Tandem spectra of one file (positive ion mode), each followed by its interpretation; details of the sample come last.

{"Spectrum": "S1", "PrecursorCharge": "1+", "Pepmass": 702.5376, "msms": [[313.2174, 158], [339.2715, 91], [364.2169, 299], [390.2758, 1000, "C20H41NO4P+"], [684.5319, 179, "C39H75NO6P+ (H2O lost)"]]}
Assignment: A weak lead: PE O-34:2, C39H76NO7P, [M+H]+. Elutes at 3417 s.

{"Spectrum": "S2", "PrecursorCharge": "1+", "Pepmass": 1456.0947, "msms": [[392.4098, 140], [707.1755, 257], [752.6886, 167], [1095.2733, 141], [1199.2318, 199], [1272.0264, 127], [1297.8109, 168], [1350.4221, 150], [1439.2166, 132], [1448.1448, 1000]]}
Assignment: Ion formula probably C82H157N2O14P2+. This ion alone may not settle the call. Much of the strong signal is not assigned to this ion. Elutes at 3450 s.

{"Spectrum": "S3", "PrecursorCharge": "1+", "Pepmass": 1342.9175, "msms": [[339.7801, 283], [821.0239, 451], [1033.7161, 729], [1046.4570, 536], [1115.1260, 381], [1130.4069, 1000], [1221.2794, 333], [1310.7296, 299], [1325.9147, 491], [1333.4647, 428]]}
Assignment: Ion formula probably C84H130NO8P2+. This ion alone may not settle the call. Much of the strong signal is not assigned to this ion. Elutes at 3492 s.

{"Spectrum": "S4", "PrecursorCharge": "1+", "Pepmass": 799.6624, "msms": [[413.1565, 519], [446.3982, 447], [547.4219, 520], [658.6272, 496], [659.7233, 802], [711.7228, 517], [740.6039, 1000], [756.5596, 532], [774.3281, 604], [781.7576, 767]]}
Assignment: The ion is C46H92N2O6P+. This scan alone may not settle the call. Elutes at 3510 s.

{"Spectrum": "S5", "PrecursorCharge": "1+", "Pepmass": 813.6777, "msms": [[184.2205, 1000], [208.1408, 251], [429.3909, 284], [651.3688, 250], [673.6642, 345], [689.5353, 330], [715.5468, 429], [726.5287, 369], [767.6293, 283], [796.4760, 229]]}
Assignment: Ion formula probably C47H94N2O6P+. This ion alone may not settle the call. Elutes at 3515 s.

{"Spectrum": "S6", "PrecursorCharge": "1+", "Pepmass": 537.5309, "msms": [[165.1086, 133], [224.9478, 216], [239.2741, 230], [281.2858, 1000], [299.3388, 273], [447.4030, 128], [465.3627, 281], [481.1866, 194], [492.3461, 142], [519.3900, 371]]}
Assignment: The ion is C34H69N2O2+. This scan alone may not settle the call. Elutes at 3554 s.

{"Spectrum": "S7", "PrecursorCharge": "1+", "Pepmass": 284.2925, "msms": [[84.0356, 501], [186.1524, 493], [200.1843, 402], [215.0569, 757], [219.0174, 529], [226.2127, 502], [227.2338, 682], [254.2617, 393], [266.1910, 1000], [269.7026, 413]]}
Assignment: Ion formula probably C18H38NO+. This scan alone may not settle the call. Elutes at 3555 s.

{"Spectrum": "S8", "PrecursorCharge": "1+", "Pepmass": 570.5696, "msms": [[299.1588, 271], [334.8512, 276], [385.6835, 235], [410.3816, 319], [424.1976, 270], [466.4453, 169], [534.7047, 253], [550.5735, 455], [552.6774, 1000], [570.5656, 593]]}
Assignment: Ion formula probably C36H74NO3+. What was isolated is the M+2 isotope of that ion. Elutes at 3574 s.

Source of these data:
Source: Mus musculus
Acquired on: LTQ Orbitrap Velos
Study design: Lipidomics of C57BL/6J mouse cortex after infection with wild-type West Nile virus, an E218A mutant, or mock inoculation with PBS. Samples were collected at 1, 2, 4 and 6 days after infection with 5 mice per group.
Material: brain cortex
Extract: MPLEx chloroform/methanol, lipid phase
Treatment: wild-type West Nile virus
Method: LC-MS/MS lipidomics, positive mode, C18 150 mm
Time: 6 days
Strain: C57BL/6J
Project: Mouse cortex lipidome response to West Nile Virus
